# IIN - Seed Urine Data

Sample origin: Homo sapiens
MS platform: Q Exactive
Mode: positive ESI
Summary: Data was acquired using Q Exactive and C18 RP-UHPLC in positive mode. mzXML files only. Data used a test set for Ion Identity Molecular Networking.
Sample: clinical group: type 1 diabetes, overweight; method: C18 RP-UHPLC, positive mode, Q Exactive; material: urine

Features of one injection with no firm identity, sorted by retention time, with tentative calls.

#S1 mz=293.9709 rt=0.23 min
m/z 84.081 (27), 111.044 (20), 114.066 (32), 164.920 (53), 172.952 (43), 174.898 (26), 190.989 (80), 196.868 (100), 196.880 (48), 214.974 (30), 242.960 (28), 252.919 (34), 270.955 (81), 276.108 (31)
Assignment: Low-mass fragments fit 84.081 C5H10N+.

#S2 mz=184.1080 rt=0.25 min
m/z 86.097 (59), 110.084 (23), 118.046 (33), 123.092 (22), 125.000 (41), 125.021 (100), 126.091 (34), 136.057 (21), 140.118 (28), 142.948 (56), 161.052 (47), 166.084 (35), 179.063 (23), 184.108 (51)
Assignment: Neutral losses: CO2 to 140.118. Best ion formula, uncertain: C8H14N3O2+. This ion alone may not settle the call.

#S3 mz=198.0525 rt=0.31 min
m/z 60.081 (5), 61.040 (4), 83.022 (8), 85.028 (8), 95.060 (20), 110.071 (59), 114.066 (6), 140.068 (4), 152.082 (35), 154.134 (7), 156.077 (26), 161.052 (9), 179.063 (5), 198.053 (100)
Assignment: Low-mass fragments fit 110.071 C5H8N3+, 95.060 C5H7N2+, 85.028 C4H5O2+.

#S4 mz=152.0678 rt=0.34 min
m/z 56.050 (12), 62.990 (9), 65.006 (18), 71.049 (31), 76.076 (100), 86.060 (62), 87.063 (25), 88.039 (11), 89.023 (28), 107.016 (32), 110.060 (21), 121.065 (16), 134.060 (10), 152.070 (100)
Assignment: Low-mass fragments fit 86.060 C4H8NO+, 76.076 C3H10NO+, 71.049 C4H7O+.

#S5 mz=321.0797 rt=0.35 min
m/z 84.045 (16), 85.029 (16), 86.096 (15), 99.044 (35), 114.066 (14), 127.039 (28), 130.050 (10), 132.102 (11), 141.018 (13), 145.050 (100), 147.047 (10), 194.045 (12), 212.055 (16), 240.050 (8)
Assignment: Low-mass fragments fit 127.039 C6H7O3+, 99.044 C5H7O2+, 84.045 C4H6NO+.

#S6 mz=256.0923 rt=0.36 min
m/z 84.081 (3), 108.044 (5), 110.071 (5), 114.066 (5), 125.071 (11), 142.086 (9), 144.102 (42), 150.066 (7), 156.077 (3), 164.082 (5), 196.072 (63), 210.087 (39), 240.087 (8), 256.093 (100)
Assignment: Neutral losses: CH2O2 to 210.087, C2H4O2 to 196.072. Assigned ions: 210.087 C9H12N3O3+, 196.072 C8H10N3O3+, 144.102 C7H14NO2+. Best ion formula, uncertain: C10H14N3O5+. Likely class: Carboxylic acids and derivatives.

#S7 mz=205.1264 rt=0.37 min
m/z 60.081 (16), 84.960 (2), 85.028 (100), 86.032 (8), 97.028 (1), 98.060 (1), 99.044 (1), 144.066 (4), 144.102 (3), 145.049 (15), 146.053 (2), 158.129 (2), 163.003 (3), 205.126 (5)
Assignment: Composition C9H18NO4+; not identified further. Likely class: Carboxylic acids and derivatives. The selected precursor is its M+1 isotope peak.

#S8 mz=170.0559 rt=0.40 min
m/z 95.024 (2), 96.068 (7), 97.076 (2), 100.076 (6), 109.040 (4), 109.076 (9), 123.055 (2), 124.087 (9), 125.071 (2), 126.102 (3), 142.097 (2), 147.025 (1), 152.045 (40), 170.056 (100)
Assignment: Neutral losses: H2O to 152.045. Peaks explained: 152.045 C6H6N3O2+, 109.040 C5H5N2O+, 95.024 C4H3N2O+. C6H8N3O3+; most likely C6H7N3O3 as [M+H]+. No structure assigned.
